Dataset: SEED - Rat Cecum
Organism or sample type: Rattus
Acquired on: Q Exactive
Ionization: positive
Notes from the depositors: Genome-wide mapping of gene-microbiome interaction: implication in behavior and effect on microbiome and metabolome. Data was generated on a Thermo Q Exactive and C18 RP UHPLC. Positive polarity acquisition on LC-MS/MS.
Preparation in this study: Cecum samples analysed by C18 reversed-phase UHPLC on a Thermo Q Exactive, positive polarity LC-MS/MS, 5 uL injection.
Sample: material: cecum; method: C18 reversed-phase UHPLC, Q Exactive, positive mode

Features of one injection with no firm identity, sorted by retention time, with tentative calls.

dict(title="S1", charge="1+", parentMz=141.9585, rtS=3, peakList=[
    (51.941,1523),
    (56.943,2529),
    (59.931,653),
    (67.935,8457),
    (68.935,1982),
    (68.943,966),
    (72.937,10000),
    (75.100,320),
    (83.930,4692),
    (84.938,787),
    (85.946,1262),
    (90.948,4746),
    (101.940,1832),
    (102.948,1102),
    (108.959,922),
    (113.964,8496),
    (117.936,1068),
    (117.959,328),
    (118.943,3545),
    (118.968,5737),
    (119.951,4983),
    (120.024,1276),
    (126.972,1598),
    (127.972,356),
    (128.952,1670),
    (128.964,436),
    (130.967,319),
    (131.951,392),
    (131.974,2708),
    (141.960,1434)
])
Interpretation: Likely inorganic or metal-containing ion.

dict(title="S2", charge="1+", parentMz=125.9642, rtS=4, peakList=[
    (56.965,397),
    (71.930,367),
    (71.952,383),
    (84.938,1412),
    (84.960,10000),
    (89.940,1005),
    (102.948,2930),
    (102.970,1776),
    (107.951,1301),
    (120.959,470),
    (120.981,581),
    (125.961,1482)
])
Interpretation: Likely inorganic or metal-containing ion.

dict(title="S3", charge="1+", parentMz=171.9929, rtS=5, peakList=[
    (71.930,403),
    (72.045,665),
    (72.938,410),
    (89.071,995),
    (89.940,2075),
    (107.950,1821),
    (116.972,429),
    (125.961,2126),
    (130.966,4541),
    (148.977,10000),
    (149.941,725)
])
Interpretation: Likely inorganic or metal-containing ion.

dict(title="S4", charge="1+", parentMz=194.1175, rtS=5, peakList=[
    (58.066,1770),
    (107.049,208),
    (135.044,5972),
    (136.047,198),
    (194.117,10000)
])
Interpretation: Losses from the precursor: C3H9N to 135.044. Tentatively (4-carboxyphenyl)methyl-trimethylazanium, C[N+](C)(C)Cc1ccc(C(=O)O)cc1 (C11H16NO2, [M]+).
Candidates for C11H16NO2 [M]+, with the chance of each: (4-carboxyphenyl)methyl-trimethylazanium, C[N+](C)(C)Cc1ccc(C(=O)O)cc1 0.58; (3-carboxyphenyl)methyl-trimethylazanium, C[N+](C)(C)Cc1cccc(C(=O)O)c1 0.06; something else 0.36

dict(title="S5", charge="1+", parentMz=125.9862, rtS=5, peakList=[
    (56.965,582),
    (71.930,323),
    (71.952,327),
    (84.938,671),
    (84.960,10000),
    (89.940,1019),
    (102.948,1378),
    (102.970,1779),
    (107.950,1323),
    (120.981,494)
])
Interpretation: Likely inorganic or metal-containing ion.

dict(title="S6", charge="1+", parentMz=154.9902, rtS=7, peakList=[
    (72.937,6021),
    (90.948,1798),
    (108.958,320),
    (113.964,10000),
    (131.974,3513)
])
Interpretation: Likely inorganic or metal-containing ion.

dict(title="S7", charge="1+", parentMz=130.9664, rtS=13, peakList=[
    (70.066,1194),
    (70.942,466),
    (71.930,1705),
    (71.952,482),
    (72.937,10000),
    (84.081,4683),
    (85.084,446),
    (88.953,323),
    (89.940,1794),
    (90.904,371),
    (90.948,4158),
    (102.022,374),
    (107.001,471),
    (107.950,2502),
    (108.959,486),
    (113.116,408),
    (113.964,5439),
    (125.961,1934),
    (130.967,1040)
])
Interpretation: Likely iron adduct ion: FeC2H5NO2+.

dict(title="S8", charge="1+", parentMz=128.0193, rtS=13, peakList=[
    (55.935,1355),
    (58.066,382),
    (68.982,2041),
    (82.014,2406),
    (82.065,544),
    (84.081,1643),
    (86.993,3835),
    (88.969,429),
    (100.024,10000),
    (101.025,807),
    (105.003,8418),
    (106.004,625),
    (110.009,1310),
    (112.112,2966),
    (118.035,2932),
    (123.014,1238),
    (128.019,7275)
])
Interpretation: Likely magnesium adduct ion: MgC3H6NO3+.

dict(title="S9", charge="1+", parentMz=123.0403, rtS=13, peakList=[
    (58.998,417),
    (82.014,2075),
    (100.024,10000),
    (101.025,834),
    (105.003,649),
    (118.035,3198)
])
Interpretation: Likely magnesium adduct ion: MgC4H7N2O+.

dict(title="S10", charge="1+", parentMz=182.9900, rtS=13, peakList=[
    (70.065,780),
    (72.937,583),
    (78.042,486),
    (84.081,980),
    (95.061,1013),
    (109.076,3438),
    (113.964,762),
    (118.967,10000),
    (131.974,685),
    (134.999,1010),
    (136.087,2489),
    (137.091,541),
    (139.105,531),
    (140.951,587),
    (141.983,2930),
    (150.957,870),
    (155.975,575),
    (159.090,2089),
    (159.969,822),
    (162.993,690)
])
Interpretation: Likely inorganic or metal-containing ion. This scan alone may not settle the call.

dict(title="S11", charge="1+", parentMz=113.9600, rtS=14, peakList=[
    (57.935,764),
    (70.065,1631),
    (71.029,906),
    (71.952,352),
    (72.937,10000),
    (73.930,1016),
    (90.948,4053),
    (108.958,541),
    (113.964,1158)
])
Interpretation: Likely inorganic or metal-containing ion.

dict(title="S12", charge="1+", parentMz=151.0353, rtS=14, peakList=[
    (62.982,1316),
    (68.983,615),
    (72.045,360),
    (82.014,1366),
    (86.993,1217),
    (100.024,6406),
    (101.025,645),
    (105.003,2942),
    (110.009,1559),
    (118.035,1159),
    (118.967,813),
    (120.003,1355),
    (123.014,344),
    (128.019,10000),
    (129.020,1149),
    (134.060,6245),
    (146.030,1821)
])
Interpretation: Likely magnesium adduct ion: MgC5H7N2O2+.

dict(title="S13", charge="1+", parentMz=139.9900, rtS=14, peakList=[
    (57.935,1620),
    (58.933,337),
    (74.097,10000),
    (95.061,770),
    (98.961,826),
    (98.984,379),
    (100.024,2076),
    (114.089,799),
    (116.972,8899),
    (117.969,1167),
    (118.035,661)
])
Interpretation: Likely inorganic or metal-containing ion.

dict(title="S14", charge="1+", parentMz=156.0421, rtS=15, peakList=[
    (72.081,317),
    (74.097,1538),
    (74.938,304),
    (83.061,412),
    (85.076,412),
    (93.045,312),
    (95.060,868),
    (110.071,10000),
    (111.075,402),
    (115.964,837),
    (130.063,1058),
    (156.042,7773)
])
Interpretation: Likely inorganic or metal-containing ion. This scan alone may not settle the call.

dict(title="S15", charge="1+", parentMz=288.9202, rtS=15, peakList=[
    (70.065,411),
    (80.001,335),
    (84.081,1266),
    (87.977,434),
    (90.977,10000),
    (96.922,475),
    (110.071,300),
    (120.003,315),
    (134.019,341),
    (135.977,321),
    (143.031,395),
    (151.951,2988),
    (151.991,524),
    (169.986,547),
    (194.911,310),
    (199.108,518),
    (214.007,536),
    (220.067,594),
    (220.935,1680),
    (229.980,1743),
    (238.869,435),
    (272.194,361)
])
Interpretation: Likely inorganic or metal-containing ion.

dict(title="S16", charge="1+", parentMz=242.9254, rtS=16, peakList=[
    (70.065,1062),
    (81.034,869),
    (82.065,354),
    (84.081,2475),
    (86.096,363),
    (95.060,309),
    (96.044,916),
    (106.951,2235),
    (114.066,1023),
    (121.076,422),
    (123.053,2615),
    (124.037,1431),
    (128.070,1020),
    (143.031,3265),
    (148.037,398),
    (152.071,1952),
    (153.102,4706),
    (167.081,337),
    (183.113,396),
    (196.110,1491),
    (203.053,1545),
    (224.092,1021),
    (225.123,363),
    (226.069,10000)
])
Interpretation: Likely salt cluster ion: C3HO4F3Na2K+. This scan alone may not settle the call.
